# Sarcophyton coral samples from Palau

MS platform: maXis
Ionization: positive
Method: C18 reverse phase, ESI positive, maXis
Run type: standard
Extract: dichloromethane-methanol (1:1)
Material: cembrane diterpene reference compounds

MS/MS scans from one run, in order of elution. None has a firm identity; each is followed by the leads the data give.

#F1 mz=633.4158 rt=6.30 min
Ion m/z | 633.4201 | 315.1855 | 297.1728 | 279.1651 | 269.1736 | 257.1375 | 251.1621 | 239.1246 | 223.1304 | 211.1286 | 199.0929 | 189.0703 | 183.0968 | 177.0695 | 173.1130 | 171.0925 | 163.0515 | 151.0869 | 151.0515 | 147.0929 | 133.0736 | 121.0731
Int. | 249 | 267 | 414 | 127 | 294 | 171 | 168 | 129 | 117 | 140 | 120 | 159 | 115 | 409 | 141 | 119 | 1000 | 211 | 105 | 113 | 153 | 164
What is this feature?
Best ion formula, uncertain: C40H57O6+. Another ion of the same compound would help confirm this. Some main peaks are unassigned, so the spectrum may be mixed.

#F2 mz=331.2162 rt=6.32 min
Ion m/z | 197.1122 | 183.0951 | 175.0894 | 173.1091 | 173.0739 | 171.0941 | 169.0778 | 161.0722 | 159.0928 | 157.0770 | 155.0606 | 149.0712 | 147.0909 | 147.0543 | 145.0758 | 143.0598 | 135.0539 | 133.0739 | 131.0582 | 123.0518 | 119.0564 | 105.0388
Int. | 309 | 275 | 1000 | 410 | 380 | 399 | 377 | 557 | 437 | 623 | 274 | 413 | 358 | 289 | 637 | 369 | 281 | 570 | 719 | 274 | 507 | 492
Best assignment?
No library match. No confident formula. By mass alone: 155.0606 C10H7N2+, 145.0758 C9H9N2+, 143.0598 C9H7N2+.

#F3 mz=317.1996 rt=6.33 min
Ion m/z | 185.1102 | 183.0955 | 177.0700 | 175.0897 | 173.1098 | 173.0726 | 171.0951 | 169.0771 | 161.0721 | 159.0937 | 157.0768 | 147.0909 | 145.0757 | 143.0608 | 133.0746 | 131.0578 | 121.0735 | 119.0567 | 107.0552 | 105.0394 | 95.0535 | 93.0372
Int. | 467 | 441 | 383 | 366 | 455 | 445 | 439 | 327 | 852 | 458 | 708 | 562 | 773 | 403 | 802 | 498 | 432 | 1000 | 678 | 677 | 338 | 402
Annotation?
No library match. No confident formula. By mass alone: 145.0757 C9H9N2+, 143.0608 C9H7N2+.

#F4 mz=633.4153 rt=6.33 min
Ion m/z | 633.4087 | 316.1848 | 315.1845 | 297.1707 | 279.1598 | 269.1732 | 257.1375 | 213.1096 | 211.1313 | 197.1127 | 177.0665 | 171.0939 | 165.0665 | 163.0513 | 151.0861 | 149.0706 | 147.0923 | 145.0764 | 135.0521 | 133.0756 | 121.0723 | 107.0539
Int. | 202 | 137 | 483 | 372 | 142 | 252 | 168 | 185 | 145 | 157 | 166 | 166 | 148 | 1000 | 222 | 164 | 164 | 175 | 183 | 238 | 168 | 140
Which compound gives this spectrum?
Best ion formula, uncertain: C40H57O6+. Another ion of the same compound would help confirm this. Some main peaks are unassigned, so the spectrum may be mixed.

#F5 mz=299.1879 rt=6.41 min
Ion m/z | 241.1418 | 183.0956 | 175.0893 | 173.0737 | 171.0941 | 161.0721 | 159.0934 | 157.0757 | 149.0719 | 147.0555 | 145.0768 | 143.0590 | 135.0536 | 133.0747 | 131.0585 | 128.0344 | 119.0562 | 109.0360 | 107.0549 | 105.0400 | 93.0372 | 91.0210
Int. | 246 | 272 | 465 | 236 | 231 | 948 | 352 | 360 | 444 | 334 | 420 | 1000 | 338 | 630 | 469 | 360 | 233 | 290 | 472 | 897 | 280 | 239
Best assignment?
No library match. No confident formula. By mass alone: 157.0757 C10H9N2+.

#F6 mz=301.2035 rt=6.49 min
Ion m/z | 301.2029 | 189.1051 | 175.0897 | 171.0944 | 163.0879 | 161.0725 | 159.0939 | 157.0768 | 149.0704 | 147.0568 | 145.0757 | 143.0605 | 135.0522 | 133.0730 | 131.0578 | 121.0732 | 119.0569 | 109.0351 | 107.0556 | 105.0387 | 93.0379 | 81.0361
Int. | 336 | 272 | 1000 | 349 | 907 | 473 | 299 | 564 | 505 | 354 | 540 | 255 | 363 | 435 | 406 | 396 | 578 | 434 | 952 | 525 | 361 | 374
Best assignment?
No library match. No confident formula. By mass alone: 145.0757 C9H9N2+, 143.0605 C9H7N2+.

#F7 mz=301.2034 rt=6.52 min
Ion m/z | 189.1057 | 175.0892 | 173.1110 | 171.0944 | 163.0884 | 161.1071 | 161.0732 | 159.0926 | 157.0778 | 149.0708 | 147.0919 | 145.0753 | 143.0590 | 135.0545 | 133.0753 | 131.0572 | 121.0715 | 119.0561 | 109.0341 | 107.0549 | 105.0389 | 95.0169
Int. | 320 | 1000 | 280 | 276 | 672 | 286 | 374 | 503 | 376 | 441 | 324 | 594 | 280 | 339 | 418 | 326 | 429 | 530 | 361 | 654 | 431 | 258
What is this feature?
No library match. No confident formula. By mass alone: 161.1071 C10H13N2+, 147.0919 C9H11N2+.

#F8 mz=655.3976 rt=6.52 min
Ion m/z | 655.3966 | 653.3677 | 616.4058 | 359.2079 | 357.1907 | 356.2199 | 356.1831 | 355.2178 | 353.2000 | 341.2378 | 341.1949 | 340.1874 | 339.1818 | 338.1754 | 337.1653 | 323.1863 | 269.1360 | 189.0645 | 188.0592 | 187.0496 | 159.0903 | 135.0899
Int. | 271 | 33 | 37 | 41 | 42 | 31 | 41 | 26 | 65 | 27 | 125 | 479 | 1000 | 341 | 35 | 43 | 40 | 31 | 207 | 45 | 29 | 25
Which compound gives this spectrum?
The ion is C40H56NaO6+.

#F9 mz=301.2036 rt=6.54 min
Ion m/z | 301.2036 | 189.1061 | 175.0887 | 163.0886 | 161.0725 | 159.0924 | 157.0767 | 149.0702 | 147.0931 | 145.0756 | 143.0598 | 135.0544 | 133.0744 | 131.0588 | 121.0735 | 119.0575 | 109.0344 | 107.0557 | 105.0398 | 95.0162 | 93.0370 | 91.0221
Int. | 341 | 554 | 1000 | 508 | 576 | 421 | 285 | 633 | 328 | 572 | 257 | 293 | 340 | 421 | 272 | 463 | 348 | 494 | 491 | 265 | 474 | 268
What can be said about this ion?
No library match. No confident formula. By mass alone: 145.0756 C9H9N2+, 143.0598 C9H7N2+.

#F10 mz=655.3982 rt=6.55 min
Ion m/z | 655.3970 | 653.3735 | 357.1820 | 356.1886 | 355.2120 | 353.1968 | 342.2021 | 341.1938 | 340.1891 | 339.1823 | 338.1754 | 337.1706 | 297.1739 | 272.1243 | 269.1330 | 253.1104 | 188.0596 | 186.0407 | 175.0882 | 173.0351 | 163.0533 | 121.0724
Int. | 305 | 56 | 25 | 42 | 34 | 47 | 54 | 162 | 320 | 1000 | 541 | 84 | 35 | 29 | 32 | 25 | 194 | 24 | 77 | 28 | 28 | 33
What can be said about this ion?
Best ion formula, uncertain: C40H56NaO6+. This scan alone may not settle the call.

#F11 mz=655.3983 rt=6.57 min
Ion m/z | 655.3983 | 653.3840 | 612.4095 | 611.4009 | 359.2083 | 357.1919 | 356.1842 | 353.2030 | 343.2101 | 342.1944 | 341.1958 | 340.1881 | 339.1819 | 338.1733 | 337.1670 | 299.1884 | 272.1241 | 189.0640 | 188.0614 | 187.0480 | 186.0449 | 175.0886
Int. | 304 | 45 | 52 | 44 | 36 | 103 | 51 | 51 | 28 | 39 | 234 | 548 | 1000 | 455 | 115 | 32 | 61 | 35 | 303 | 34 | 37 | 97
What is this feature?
Ion C40H56NaO6+, likely [M+Na]+ of C40H56O6; structure open.
Annotated peaks: 188.0614 = C15H8+• | 338.1733 = C18H26O6+• | 340.1881 = C18H28O6+• | 341.1958 = C18H29O6+ | 655.3983 = precursor

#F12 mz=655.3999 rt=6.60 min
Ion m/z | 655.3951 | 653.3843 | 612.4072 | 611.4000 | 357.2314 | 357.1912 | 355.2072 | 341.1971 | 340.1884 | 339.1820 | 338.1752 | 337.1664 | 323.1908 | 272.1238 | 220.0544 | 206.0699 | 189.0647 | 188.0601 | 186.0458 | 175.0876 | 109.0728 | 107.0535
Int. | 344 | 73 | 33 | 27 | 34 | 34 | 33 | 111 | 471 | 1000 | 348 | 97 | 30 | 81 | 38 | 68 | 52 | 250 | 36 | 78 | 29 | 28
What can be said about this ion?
Ion C40H56NaO6+, likely [M+Na]+ of C40H56O6; structure open.

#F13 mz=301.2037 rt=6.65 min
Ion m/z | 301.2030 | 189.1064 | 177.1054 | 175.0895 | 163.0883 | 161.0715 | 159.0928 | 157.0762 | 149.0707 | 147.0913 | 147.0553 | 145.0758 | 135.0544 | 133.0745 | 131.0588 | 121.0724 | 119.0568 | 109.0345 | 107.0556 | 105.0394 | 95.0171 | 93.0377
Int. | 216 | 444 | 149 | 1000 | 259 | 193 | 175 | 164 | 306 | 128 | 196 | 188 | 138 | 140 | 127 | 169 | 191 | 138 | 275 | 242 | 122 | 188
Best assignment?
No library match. No confident formula. By mass alone: 157.0762 C10H9N2+, 147.0913 C9H11N2+, 145.0758 C9H9N2+.

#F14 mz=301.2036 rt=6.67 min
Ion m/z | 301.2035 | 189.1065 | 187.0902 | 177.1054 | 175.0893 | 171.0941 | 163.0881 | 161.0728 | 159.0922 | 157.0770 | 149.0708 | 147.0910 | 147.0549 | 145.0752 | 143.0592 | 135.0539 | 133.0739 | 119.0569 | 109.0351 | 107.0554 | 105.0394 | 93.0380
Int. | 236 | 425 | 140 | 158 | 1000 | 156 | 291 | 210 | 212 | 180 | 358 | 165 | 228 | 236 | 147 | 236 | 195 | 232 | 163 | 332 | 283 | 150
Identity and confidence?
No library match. No confident formula. By mass alone: 159.0922 C10H11N2+. Possible markers: 159.0922 (tryptophan immonium).

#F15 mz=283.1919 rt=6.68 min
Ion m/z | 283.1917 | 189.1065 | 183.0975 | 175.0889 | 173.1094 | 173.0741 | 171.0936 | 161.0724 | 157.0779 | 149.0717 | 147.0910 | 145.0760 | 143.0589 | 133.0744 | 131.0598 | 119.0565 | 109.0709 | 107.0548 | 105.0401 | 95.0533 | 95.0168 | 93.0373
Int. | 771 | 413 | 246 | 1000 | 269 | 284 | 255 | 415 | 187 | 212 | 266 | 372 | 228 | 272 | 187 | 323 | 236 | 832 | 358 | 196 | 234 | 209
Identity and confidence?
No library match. No confident formula. By mass alone: 145.0760 C9H9N2+, 131.0598 C8H7N2+.

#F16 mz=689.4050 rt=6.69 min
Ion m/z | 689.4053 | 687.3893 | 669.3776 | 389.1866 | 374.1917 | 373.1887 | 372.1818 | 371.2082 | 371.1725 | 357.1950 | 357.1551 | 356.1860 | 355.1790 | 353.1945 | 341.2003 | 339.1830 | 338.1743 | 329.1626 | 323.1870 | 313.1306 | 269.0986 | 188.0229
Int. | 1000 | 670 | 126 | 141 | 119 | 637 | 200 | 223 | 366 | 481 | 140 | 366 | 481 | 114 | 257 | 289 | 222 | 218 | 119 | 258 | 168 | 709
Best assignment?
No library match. Tentative formulas, best first: C34H61N2O10S+ (score 0.54, explains 100%). If right, neutral C34H60N2O10S, [M+H]+. If C34H61N2O10S+: peaks explained: 373.1887 C15H33O8S+, 372.1818 C21H26NO5+, 357.1551 C17H25O8+, 356.1860 C21H26NO4+, 355.1790 C15H31O7S+, 353.1945 C23H29OS+, 339.1830 C15H31O6S+, 338.1743 C21H24NO3+, 329.1626 C13H29O7S+, 188.0229 C3H10NO6S+.

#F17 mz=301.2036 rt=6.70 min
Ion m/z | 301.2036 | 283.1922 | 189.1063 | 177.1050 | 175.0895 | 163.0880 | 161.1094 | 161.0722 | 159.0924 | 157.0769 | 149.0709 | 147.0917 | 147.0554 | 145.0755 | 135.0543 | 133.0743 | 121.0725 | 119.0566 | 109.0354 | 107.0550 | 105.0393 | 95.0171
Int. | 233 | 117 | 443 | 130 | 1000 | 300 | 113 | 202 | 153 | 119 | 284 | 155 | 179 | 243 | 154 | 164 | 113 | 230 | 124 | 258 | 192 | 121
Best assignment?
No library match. No confident formula. Losses from the precursor: H2O to 283.1922. By mass alone: 147.0917 C9H11N2+, 145.0755 C9H9N2+.

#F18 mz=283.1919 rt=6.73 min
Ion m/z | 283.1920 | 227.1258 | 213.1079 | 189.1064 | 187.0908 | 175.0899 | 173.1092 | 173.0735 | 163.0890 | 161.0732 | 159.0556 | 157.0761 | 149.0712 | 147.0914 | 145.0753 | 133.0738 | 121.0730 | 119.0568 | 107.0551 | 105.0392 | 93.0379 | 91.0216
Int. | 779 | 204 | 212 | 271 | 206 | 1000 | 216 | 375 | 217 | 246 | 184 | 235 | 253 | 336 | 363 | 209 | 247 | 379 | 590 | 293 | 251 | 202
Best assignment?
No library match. No confident formula. By mass alone: 157.0761 C10H9N2+, 147.0914 C9H11N2+.

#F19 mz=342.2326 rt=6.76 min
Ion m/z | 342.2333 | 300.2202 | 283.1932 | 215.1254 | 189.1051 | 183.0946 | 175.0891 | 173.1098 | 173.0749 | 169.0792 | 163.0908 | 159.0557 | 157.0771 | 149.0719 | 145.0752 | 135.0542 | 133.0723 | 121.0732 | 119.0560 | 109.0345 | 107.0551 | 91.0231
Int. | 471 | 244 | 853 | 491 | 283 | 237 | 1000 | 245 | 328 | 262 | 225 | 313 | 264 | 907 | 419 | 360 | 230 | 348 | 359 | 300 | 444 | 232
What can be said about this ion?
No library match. No confident formula.

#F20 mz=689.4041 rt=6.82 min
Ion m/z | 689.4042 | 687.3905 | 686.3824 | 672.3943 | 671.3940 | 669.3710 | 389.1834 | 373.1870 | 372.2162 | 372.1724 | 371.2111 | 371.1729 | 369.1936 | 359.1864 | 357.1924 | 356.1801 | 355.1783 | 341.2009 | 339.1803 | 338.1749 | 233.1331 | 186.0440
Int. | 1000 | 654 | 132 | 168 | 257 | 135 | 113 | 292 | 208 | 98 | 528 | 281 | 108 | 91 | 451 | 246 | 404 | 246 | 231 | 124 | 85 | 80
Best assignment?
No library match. Tentative formulas, best first: C34H61N2O10S+ (score 0.11, explains 92%). Losses from the precursor: H2O to 671.3940.

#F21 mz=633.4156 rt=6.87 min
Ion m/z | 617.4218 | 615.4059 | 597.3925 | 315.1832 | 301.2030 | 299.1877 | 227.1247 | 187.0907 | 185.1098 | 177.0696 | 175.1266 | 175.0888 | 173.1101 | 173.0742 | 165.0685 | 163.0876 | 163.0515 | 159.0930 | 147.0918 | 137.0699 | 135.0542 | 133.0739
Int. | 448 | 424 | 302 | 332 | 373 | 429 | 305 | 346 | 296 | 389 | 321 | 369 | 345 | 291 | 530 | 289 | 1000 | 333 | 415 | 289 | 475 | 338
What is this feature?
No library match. No confident formula. Losses from the precursor: 2 H2O to 597.3925. By mass alone: 147.0918 C9H11N2+.

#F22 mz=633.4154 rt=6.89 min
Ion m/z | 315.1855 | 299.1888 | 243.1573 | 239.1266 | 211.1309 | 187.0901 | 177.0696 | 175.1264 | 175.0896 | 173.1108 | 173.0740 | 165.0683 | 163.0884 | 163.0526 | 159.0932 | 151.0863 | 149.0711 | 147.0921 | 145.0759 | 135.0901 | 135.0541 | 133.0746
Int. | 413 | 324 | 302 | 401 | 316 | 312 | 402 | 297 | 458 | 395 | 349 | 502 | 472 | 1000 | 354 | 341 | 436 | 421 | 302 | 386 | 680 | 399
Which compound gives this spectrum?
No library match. No confident formula. By mass alone: 151.0863 C8H11N2O+, 147.0921 C9H11N2+, 145.0759 C9H9N2+.
